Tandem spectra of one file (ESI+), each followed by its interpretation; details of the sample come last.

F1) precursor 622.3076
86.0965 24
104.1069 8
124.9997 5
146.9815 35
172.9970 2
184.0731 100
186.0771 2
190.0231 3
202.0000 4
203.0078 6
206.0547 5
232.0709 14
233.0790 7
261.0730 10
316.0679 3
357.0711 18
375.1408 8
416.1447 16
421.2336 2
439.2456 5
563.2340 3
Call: Low-mass fragments fit 104.1069 C5H14NO+, 86.0965 C5H12N+. tR 4.3 min.

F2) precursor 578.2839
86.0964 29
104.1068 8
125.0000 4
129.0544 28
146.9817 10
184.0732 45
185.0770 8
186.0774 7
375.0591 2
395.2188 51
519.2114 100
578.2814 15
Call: Precursor loses C3H9N to 519.2114. Low-mass fragments fit 129.0544 C6H9O3+, 104.1068 C5H14NO+, 86.0964 C5H12N+. tR 4.2 min.

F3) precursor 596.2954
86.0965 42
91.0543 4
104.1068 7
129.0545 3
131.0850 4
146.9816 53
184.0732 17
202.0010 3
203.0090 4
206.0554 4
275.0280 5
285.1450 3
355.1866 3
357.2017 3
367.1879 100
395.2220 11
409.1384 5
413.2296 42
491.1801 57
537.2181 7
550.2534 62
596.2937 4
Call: Tentative composition C28H48NNaO9P+. This spectrum alone may not be enough to confirm it. tR 3.9 min.
Peak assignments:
86.0965: C5H12N+
91.0543: C7H7+
104.1068: C5H14NO+
131.0850: C10H11+
146.9816: C2H5NaO4P+
275.0280: C8H13NaO7P+
395.2220: C25H31O4+
409.1384: C18H27NaO7P+
550.2534: C26H42NNaO8P+ (loss of C2H6O)
596.2937: C28H48NNaO9P+ precursor

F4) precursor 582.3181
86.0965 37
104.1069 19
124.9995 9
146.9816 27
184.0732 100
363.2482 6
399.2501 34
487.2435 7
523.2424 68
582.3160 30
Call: Tentative composition C28H50NNaO8P+. This ion alone may not settle the call. tR 4.3 min.
Peak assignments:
86.0965: C5H12N+
104.1069: C5H14NO+
146.9816: C2H5NaO4P+
523.2424: C25H41NaO8P+ (loss of C3H9N)
582.3160: C28H50NNaO8P+ precursor

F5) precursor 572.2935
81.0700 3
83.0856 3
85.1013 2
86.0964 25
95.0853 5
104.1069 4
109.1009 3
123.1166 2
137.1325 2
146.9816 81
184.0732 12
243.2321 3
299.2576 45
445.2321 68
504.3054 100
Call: Tentative composition C25H42N5O10+. This spectrum alone may not be enough to confirm it. tR 4.5 min.

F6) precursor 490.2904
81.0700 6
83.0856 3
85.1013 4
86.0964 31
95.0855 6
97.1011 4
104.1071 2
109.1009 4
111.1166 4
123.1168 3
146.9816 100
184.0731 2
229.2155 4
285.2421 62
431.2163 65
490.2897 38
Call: A weak lead: LPC 14:0, C22H46NO7P, [M+Na]+. tR 4.3 min.
Peak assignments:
81.0700: C6H9+
86.0964: C5H12N+
95.0855: C7H11+
97.1011: C7H13+
146.9816: C2H5NaO4P+
229.2155: C14H29O2+
285.2421: C17H33O3+
431.2163: C19H37NaO7P+ (loss of C3H9N)
490.2897: C22H46NNaO7P+ precursor

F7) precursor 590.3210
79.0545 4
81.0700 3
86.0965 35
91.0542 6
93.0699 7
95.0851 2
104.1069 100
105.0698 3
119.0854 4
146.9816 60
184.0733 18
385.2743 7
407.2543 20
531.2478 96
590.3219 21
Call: A weak lead: LPC 22:6, C30H50NO7P, [M+Na]+. tR 4.7 min.
Peak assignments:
86.0965: C5H12N+
91.0542: C7H7+
93.0699: C7H9+
104.1069: C5H14NO+
119.0854: C9H11+
146.9816: C2H5NaO4P+
385.2743: C25H37O3+
531.2478: C27H41NaO7P+ (loss of C3H9N)
590.3219: C30H50NNaO7P+ precursor

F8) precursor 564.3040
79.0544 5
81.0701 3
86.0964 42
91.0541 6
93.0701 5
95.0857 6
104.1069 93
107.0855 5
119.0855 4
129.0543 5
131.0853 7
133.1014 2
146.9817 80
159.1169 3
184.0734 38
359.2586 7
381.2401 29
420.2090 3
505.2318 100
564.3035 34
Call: Likely the lipid LPC 20:5 (C28H48NO7P, [M+Na]+). tR 4.6 min.
Peak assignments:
79.0544: C6H7+
86.0964: C5H12N+
91.0541: C7H7+
93.0701: C7H9+
95.0857: C7H11+
104.1069: C5H14NO+
107.0855: C8H11+
129.0543: C6H9O3+
131.0853: C10H11+
146.9817: C2H5NaO4P+
359.2586: C23H35O3+
505.2318: C25H39NaO7P+ (loss of C3H9N)
564.3035: C28H48NNaO7P+ precursor

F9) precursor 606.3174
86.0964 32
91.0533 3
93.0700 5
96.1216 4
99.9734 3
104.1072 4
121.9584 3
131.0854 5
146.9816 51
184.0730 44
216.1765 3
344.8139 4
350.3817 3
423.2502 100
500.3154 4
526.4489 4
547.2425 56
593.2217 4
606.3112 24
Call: Likely the lipid PC 22:5 (C30H50NO8P, [M+Na]+). tR 4.0 min.
Peak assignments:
86.0964: C5H12N+
93.0700: C7H9+
131.0854: C10H11+
146.9816: C2H5NaO4P+
500.3154: C26H47NO6P+
547.2425: C27H41NaO8P+ (loss of C3H9N)
606.3112: C30H50NNaO8P+ precursor

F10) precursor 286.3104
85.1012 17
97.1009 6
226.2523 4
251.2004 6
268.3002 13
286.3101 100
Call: C18H40NO+; most likely C18H39NO as [M+H]+. No structure assigned. tR 4.7 min.
Candidates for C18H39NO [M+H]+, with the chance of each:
4-(tetradecylamino)butan-2-ol, CCCCCCCCCCCCCCNCCC(C)O 25%
not listed 75%
Peak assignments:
85.1012: C6H13+
97.1009: C7H13+
226.2523: C15H32N+ (loss of C3H8O)
268.3002: C18H38N+ (loss of H2O)
286.3101: C18H40NO+ precursor

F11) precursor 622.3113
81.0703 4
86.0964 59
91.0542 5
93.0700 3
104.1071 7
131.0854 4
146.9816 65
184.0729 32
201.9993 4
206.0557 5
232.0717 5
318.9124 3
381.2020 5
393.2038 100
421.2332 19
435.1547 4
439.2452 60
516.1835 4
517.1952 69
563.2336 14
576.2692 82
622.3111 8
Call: A weak lead: PC 22:5;O, C30H50NO9P, [M+Na]+. tR 4.1 min.
Peak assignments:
86.0964: C5H12N+
91.0542: C7H7+
104.1071: C5H14NO+
146.9816: C2H5NaO4P+
206.0557: C5H14NNaO4P+
232.0717: C7H16NNaO4P+
435.1547: C20H29NaO7P+
576.2692: C28H44NNaO8P+ (loss of C2H6O)
622.3111: C30H50NNaO9P+ precursor

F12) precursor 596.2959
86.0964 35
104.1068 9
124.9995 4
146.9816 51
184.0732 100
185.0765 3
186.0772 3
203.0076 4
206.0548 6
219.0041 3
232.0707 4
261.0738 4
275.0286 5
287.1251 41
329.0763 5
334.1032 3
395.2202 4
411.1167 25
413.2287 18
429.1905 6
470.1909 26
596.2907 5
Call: Tentative composition C28H48NNaO9P+. Likely class: Glycerophospholipids. This ion alone may not settle the call. tR 4.0 min.
Peak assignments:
86.0964: C5H12N+
104.1068: C5H14NO+
146.9816: C2H5NaO4P+
206.0548: C5H14NNaO4P+
232.0707: C7H16NNaO4P+
275.0286: C8H13NaO7P+
329.0763: C12H19NaO7P+
411.1167: C17H25NaO8P+
470.1909: C20H34NNaO8P+
596.2907: C28H48NNaO9P+ precursor

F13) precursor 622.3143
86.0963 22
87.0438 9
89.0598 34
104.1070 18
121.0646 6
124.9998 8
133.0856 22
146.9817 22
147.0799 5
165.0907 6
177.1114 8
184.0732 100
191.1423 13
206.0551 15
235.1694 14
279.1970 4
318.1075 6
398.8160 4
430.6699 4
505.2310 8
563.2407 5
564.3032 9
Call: Low-mass fragments fit 133.0856 C6H13O3+, 121.0646 C8H9O+, 104.1070 C5H14NO+, 89.0598 C4H9O2+, 87.0438 C4H7O2+, 86.0963 C5H12N+. tR 4.4 min.

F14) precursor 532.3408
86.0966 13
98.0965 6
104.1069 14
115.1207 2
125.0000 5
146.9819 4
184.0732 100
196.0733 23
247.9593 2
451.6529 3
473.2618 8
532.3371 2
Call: Low-mass fragments fit 104.1069 C5H14NO+, 98.0965 C6H12N+, 86.0966 C5H12N+. tR 4.6 min.

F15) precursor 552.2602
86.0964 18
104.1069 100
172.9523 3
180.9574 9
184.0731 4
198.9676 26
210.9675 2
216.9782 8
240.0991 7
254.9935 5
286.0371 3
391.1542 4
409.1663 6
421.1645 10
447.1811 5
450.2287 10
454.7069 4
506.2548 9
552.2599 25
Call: Low-mass fragments fit 104.1069 C5H14NO+, 86.0964 C5H12N+. Candidate ion formulas, none certain: C26H43NNaO8S+ (score 0.25, explains 89%). tR 4.4 min.

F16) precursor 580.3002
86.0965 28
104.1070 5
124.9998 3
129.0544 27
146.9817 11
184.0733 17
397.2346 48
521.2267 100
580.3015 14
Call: A weak lead: LPC 20:5;O, C28H48NO8P, [M+Na]+. tR 4.3 min.
Peak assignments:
86.0965: C5H12N+
104.1070: C5H14NO+
129.0544: C6H9O3+
146.9817: C2H5NaO4P+
521.2267: C25H39NaO8P+ (loss of C3H9N)
580.3015: C28H48NNaO8P+ precursor

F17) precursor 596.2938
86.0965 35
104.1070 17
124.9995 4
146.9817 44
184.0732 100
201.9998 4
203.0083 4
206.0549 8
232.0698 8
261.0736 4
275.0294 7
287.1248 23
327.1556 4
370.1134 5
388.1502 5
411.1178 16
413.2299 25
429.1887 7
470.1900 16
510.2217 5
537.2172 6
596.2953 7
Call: Tentative composition C28H48NNaO9P+. This ion alone may not settle the call. tR 4.0 min.
Peak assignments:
86.0965: C5H12N+
104.1070: C5H14NO+
146.9817: C2H5NaO4P+
203.0083: C5H9NaO5P+
206.0549: C5H14NNaO4P+
275.0294: C8H13NaO7P+
388.1502: C15H28NNaO7P+
411.1178: C17H25NaO8P+
470.1900: C20H34NNaO8P+
510.2217: C23H38NNaO8P+ (loss of C5H10O)
596.2953: C28H48NNaO9P+ precursor

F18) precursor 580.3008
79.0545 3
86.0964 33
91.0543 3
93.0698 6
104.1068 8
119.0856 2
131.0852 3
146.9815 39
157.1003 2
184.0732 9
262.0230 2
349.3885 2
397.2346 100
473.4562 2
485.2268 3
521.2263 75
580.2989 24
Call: A weak lead: LPC 20:5;O, C28H48NO8P, [M+Na]+. tR 4.0 min.
Peak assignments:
86.0964: C5H12N+
93.0698: C7H9+
104.1068: C5H14NO+
146.9815: C2H5NaO4P+
521.2263: C25H39NaO8P+ (loss of C3H9N)
580.2989: C28H48NNaO8P+ precursor

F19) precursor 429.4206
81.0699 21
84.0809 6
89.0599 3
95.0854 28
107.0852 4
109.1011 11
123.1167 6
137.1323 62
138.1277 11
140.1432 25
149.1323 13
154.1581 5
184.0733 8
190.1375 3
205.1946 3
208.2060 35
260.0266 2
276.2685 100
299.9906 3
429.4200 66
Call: Tentatively CC(C)=CCNCCCCN(CC=C(C)C)CC1C(C)=CCC2C(C)(C)CCCC12C or a related isomer (C29H52N2, [M+H]+). tR 4.1 min.
Candidates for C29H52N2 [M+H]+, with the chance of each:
CC(C)=CCNCCCCN(CC=C(C)C)CC1C(C)=CCC2C(C)(C)CCCC12C 19%
CC(C)=CCCC(C)=CCCC(C)=CCNCCCCNCC=C(C)CCC=C(C)C (in silico) 10%
not listed 71%
Peak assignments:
81.0699: C6H9+
84.0809: C5H10N+
95.0854: C7H11+
107.0852: C8H11+
109.1011: C8H13+
123.1167: C9H15+
137.1323: C10H17+
138.1277: C9H16N+
140.1432: C9H18N+
149.1323: C11H17+
154.1581: C10H20N+
208.2060: C14H26N+
276.2685: C19H34N+
429.4200: C29H53N2+ precursor

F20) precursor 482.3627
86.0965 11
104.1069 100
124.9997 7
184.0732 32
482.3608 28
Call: Likely the lipid LPC O-16:0 (C24H52NO6P, [M+H]+). tR 4.8 min.
Peak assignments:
86.0965: C5H12N+
104.1069: C5H14NO+
124.9997: C2H6O4P+
482.3608: C24H53NO6P+ precursor

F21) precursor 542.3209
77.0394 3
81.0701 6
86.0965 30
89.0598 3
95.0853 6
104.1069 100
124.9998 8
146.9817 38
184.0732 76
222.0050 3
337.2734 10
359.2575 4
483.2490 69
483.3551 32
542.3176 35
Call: C26H50NNaO7P+; most likely C26H50NO7P as [M+Na]+. No structure assigned. Likely class: Glycerophospholipids. tR 4.8 min.
Peak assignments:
81.0701: C6H9+
86.0965: C5H12N+
95.0853: C7H11+
104.1069: C5H14NO+
146.9817: C2H5NaO4P+
337.2734: C21H37O3+
483.2490: C23H41NaO7P+ (loss of C3H9N)
542.3176: C26H50NNaO7P+ precursor

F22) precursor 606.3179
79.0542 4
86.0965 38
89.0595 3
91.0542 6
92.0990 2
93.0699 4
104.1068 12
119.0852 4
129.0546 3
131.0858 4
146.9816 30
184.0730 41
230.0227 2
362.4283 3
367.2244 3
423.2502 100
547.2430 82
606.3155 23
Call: Likely the lipid PC 22:5 (C30H50NO8P, [M+Na]+). tR 4.1 min.
Peak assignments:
86.0965: C5H12N+
91.0542: C7H7+
104.1068: C5H14NO+
146.9816: C2H5NaO4P+
547.2430: C27H41NaO8P+ (loss of C3H9N)
606.3155: C30H50NNaO8P+ precursor

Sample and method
Source: Tunicata
Acquired on: 6545 Q-TOF LC/MS
Study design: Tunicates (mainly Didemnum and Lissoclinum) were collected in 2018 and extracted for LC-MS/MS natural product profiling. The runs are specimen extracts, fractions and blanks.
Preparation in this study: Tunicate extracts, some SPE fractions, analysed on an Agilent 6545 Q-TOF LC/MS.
Material: tunicate
Method: Agilent 6545 Q-TOF LC/MS
Data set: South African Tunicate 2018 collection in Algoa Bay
